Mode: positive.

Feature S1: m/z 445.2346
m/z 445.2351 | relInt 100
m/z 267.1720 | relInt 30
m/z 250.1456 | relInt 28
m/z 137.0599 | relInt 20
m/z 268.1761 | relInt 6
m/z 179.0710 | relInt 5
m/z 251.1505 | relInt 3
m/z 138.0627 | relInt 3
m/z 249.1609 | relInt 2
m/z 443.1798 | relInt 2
The ion is C24H33N2O6+. Likely class: Phenols. Confidence 0.98. Eluted at 209 s.
Fragment ions: 137.0599 C8H9O2+; 250.1456 C17H18N2+•; 445.2351 precursor

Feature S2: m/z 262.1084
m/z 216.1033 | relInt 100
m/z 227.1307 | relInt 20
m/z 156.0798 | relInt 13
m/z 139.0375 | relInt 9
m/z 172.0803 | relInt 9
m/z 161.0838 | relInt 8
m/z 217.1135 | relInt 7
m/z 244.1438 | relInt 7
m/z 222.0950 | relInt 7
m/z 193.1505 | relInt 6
Ion formula probably C14H16NO4+. Eluted at 217 s.

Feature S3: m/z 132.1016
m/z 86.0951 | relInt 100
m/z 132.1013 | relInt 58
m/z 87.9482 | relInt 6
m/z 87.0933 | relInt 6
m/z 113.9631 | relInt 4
The ion is C6H14NO2+. This scan alone may not settle the call. Eluted at 213 s.

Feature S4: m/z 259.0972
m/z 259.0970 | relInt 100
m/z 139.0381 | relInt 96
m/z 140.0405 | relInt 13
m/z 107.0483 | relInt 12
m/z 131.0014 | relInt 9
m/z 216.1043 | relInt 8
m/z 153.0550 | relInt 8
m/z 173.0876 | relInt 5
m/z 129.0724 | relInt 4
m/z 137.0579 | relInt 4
C15H15O4+; most likely C15H14O4 as [M+H]+. No structure assigned. Confidence 0.83. Eluted at 215 s.
Fragment ions: 107.0483 C7H7O+; 139.0381 C7H7O3+; 153.0550 C8H9O3+; 259.0970 precursor
Chance of each structure for C15H14O4 [M+H]+: O=C1CCC2=C(C1)OCC(c1ccc(O)cc1)C2=O, p=0.08; O=C(CCc1c(O)cc(O)cc1O)c1ccccc1, p=0.05; Apigeniflavan, Oc1ccc(C2CCc3c(O)cc(O)cc3O2)cc1, p=0.04; none of these, p=0.83

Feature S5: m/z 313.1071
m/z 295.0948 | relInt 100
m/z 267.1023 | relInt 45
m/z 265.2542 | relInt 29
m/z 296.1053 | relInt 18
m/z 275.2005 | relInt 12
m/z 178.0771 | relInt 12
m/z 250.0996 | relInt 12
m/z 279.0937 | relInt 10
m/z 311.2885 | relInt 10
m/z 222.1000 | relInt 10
C18H17O5+; most likely C18H16O5 as [M+H]+. No structure assigned. Confidence 0.79. Eluted at 206 s.
Fragment ions: 178.0771 C14H10+•; 250.0996 C17H14O2+•; 267.1023 C17H15O3+ loss of CH2O2; 295.0948 C18H15O4+ loss of H2O

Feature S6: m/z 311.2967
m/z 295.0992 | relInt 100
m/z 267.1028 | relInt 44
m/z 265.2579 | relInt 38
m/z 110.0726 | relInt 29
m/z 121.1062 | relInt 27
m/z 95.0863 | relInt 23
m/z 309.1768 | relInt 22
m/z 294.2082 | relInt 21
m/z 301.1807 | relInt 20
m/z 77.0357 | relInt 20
Ion formula probably C20H39O2+. This scan alone may not settle the call. Much of the strong signal is not assigned to this ion. Eluted at 205 s.

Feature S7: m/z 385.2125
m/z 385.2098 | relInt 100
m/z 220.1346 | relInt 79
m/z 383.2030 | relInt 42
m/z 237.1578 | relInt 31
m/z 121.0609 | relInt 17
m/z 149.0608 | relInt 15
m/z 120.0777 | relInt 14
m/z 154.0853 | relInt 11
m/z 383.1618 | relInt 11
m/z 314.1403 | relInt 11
Ion formula probably C22H29N2O4+. Eluted at 209 s.

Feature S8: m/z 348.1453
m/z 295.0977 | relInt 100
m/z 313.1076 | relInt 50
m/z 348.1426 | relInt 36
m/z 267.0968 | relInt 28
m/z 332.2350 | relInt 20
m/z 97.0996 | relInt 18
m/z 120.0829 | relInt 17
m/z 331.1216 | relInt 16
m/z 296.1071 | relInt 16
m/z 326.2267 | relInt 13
Ion formula probably C18H22NO6+. Eluted at 208 s.

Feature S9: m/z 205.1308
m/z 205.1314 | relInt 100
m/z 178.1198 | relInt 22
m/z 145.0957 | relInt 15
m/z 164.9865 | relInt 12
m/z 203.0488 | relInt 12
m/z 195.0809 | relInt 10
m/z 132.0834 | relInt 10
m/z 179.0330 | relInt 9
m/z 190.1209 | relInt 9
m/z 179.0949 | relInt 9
Ion formula probably C10H18N2NaO+. This scan alone may not settle the call. Eluted at 211 s.

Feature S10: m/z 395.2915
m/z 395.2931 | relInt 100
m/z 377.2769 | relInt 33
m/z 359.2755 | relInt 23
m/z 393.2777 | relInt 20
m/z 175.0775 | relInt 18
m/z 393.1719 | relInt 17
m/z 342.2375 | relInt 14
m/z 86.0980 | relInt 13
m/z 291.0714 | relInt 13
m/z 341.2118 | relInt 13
No annotation. Eluted at 216 s.

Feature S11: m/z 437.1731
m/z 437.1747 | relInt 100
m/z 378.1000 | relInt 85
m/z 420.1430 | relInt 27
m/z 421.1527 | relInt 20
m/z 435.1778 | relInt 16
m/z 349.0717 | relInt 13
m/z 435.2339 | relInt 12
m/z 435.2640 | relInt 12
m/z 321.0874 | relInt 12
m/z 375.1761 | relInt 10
Neutral losses: NH3 to 420.1430. Eluted at 210 s.

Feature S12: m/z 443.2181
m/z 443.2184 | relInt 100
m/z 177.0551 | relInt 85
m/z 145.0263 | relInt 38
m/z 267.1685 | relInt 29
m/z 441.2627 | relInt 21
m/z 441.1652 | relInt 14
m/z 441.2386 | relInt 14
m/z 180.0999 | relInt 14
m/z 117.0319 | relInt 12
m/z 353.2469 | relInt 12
Ion formula probably C24H31N2O6+. Eluted at 224 s.

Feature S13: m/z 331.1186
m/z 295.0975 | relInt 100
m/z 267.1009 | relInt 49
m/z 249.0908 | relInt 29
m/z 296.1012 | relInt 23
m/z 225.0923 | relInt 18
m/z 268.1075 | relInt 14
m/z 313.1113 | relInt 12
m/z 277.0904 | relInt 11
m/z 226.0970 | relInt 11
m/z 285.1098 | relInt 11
The ion is C18H19O6+. This scan alone may not settle the call. Eluted at 207 s.

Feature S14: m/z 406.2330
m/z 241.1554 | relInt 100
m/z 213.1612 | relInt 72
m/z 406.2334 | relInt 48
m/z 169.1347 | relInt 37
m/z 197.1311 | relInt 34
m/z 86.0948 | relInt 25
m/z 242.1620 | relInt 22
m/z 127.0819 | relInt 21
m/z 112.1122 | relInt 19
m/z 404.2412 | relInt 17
Ion formula probably C21H32N3O5+. This scan alone may not settle the call. Eluted at 221 s.

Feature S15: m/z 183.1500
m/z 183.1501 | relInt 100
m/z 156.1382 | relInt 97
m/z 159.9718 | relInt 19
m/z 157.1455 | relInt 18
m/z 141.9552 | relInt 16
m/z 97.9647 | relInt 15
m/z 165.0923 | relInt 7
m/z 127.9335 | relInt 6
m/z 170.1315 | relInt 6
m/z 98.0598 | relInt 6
C10H19N2O+; most likely C10H18N2O as [M+H]+. No structure assigned. This scan alone may not settle the call. Confidence 0.86. Eluted at 210 s.
Fragment ions: 98.0598 C5H8NO+ loss of C5H11N; 156.1382 C9H18NO+ loss of HCN; 183.1501 precursor

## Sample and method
Sample origin: Mus musculus
Mass spectrometer: maXis
Sample: antibiotics: none; genotype: Iga knockout; extract: ethanol-water (9:1); health: NASH, adenomas, no IgA; treatment: normal chow diet; material: feces; time: 11 months; method: reverse phase C18, ESI positive, maXis Impact HD; strain: C57Bl/6
Project: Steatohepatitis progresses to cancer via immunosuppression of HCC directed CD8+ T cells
